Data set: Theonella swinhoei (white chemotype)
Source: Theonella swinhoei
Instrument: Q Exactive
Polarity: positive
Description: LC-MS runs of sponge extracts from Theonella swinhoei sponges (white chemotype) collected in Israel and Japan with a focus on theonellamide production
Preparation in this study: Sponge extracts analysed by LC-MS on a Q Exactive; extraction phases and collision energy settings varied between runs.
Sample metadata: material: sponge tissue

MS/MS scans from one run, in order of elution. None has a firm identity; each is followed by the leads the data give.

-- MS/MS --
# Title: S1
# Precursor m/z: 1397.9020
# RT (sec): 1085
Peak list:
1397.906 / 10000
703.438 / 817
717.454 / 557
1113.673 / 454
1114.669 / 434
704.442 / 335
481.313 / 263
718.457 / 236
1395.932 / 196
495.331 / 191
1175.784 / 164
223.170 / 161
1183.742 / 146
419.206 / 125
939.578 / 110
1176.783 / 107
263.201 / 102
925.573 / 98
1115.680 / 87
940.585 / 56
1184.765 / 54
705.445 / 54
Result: Fragments: 495.331 C26H48NaO7+, 481.313 C34H41O2+, 263.201 C17H27O2+, 223.170 C14H23O2+. Ion C77H130NaO20+, likely [M+Na]+ of C77H130O20; structure open.

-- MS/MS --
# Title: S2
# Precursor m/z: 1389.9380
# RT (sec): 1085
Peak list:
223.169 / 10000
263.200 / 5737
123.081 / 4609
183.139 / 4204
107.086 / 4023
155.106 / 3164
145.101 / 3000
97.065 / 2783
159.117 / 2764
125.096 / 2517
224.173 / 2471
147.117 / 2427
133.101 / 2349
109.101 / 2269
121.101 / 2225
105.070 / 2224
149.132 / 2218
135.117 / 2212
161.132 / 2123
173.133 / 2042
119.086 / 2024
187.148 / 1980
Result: Tentative composition C78H133O20+.

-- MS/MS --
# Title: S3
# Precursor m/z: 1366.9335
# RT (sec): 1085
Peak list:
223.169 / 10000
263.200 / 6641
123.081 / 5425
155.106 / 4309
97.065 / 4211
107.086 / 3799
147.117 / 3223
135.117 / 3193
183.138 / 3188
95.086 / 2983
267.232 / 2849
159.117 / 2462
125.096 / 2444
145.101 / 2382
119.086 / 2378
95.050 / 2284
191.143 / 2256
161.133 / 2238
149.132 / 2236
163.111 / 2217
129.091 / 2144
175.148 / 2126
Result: Small ions: 159.117 C12H15+, 135.117 C10H15+, 107.086 C8H11+, 97.065 C6H9O+, 95.086 C7H11+. Formula: undetermined. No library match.

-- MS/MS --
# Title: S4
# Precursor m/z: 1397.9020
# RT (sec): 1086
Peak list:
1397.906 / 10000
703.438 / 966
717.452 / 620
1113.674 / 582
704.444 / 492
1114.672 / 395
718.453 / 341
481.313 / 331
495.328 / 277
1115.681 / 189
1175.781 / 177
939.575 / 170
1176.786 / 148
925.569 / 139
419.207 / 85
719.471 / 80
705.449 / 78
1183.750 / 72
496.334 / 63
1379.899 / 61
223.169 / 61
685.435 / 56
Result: Fragments: 1379.899 C77H128NaO19+, 1183.750 C65H108NaO17+, 939.575 C50H83O16+, 481.313 C34H41O2+. Ion C77H130NaO20+, likely [M+Na]+ of C77H130O20; structure open.

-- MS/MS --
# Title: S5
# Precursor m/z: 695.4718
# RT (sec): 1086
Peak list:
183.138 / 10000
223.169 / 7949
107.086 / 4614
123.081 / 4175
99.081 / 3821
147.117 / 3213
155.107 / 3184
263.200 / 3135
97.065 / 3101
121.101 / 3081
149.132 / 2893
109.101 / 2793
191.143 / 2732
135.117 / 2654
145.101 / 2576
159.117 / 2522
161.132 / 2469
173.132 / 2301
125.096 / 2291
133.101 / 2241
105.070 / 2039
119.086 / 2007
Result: Small ions: 147.117 C11H15+, 121.101 C9H13+, 107.086 C8H11+, 99.081 C6H11O+, 97.065 C6H9O+. Formula: undetermined. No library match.

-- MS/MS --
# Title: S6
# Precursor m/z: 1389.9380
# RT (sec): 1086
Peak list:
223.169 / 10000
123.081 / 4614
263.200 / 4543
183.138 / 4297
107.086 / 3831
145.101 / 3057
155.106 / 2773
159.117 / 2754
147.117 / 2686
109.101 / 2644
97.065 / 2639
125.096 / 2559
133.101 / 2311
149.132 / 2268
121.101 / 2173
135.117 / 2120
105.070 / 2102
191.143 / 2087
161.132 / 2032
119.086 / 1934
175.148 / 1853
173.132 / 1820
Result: Fragment formulas: 263.200 C17H27O2+, 183.138 C11H19O2+, 155.106 C9H15O2+, 145.101 C11H13+, 123.081 C8H11O+, 107.086 C8H11+. Tentative composition C78H133O20+.

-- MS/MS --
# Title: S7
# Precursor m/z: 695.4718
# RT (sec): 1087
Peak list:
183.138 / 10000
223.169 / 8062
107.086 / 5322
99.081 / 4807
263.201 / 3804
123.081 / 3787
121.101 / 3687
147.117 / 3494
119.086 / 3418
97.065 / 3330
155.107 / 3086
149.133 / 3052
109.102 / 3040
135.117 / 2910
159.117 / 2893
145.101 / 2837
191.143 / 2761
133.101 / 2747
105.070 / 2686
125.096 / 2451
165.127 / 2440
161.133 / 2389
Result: Small ions: 147.117 C11H15+, 121.101 C9H13+, 119.086 C9H11+, 107.086 C8H11+, 99.081 C6H11O+. Formula: undetermined. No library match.

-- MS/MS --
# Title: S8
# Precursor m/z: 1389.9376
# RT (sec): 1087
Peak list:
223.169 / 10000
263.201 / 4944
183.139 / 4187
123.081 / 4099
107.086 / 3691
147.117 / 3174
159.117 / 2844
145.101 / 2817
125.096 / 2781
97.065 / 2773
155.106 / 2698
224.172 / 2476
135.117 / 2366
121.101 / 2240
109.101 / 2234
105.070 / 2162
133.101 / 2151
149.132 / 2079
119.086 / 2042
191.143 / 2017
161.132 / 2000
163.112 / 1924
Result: Tentative composition C78H133O20+.

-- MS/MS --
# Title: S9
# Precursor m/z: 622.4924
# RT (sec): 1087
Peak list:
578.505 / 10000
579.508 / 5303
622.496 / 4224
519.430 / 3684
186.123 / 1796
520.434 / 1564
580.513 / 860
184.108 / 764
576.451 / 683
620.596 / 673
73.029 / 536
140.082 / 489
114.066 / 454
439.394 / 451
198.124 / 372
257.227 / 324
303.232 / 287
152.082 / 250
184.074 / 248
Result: Precursor loses CO2 to 578.505. Small ions: 73.029 C3H5O2+. Formula: undetermined. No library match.

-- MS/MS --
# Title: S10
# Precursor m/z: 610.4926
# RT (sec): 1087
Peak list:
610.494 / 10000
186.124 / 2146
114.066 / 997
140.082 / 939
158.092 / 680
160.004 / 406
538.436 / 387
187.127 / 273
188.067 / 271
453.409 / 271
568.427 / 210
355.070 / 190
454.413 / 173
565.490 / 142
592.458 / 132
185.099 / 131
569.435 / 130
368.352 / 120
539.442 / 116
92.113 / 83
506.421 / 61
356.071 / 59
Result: Small ions: 158.092 C6H12N3O2+, 140.082 C6H10N3O+, 114.066 C4H8N3O+. Formula: undetermined. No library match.

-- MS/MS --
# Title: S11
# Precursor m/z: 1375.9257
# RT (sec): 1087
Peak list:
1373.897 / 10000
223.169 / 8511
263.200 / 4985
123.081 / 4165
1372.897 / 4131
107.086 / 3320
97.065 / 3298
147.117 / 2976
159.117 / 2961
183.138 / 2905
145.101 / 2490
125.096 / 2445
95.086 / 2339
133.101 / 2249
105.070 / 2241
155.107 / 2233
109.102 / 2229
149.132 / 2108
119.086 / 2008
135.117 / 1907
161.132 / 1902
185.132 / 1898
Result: Peaks explained: 223.169 C14H23O2+, 123.081 C8H11O+, 107.086 C8H11+. Tentative composition C77H131O20+.

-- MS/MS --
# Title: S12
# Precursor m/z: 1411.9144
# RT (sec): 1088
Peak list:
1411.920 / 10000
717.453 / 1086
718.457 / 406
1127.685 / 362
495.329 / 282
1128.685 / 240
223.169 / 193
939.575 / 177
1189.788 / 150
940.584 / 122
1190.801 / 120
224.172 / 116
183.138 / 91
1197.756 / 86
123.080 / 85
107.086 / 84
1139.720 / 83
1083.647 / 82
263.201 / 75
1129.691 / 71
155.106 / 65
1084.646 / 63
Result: Tentative composition C78H132NaO20+.

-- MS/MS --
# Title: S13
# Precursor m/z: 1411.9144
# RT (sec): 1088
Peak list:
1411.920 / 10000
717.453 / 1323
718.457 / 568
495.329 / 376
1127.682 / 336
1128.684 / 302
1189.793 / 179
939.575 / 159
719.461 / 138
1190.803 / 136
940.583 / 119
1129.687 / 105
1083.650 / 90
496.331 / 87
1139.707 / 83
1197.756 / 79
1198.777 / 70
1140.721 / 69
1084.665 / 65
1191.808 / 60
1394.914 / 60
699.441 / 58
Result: Tentative composition C78H132NaO20+.

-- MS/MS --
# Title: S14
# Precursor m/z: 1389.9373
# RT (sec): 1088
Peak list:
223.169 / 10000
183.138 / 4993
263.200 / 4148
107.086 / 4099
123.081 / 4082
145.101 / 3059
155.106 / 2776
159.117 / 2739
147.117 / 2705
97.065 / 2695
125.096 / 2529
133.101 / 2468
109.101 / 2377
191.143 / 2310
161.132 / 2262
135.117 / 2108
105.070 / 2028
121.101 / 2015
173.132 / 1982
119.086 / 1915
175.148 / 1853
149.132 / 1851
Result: Tentative composition C78H133O20+.

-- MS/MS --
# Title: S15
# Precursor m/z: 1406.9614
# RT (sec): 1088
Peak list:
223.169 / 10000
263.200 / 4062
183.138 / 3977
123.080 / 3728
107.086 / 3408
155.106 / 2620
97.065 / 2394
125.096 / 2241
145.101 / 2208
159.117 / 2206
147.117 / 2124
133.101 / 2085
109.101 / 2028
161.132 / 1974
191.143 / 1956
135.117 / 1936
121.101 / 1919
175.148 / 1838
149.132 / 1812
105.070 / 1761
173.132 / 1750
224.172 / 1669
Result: Tentative composition C78H136NO20+.

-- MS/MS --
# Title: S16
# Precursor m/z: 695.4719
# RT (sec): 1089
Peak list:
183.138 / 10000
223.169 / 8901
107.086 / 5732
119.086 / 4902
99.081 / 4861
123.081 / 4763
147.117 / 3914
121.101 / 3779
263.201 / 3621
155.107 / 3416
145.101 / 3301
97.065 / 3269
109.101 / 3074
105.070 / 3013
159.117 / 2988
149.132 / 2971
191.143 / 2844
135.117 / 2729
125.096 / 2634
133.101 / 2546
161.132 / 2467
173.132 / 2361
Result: Small ions: 121.101 C9H13+, 119.086 C9H11+, 107.086 C8H11+, 99.081 C6H11O+, 97.065 C6H9O+. Formula: undetermined. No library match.

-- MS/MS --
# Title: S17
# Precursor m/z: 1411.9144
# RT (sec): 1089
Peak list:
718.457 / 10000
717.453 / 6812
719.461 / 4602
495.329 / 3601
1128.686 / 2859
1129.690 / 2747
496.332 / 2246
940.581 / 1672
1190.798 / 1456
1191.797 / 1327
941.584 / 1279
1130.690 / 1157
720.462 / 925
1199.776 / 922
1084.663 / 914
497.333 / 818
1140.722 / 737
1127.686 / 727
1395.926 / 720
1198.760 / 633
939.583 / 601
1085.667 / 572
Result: Tentative composition C78H132NaO20+. This scan alone may not settle the call. Much of the strong signal is not assigned to this ion.

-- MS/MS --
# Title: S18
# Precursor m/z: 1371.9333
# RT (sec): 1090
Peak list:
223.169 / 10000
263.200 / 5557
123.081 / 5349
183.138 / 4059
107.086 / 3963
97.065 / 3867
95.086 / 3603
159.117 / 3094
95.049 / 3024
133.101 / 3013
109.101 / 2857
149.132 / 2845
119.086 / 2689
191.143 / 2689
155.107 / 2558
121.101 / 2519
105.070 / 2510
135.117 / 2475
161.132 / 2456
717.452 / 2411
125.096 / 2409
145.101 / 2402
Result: Tentative composition C78H131O19+. This ion alone may not settle the call.

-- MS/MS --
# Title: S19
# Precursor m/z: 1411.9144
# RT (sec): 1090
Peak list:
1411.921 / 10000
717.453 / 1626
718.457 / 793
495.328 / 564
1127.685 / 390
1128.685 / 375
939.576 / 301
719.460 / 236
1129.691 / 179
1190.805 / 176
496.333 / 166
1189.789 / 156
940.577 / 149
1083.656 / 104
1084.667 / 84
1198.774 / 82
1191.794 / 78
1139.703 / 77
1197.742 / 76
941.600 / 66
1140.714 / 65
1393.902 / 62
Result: Assigned ions: 1191.794 C68H112NaO15+, 1127.685 C61H100NaO17+, 495.328 C35H43O2+. Tentative composition C78H132NaO20+.

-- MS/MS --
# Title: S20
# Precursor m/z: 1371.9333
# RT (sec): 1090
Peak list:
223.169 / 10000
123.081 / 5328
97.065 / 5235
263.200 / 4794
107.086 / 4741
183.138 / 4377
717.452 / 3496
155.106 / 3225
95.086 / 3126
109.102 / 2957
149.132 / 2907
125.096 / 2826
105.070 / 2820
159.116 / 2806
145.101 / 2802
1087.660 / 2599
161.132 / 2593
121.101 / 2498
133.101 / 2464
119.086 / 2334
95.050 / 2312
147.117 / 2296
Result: Tentative composition C78H131O19+. This ion alone may not settle the call.

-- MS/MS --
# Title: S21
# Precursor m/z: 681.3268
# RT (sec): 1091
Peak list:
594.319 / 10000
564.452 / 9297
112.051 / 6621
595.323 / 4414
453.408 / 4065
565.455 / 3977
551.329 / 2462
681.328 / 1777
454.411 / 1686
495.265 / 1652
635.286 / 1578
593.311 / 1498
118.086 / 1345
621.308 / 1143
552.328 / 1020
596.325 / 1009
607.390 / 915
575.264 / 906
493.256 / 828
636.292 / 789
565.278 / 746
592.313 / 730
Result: Precursor loses C2H6O to 635.286, C2H4O2 to 621.308. Small ions: 118.086 C5H12NO2+, 112.051 C4H6N3O+. Formula: undetermined. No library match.

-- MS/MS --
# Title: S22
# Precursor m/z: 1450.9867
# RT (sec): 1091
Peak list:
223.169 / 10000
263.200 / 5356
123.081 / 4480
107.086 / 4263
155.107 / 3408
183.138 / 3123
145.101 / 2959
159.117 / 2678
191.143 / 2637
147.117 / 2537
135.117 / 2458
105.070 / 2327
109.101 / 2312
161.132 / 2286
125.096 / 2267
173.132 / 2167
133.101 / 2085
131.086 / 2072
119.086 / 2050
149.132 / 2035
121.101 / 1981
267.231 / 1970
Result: Small ions: 147.117 C11H15+, 145.101 C11H13+, 135.117 C10H15+, 107.086 C8H11+, 105.070 C8H9+. Formula: undetermined. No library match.
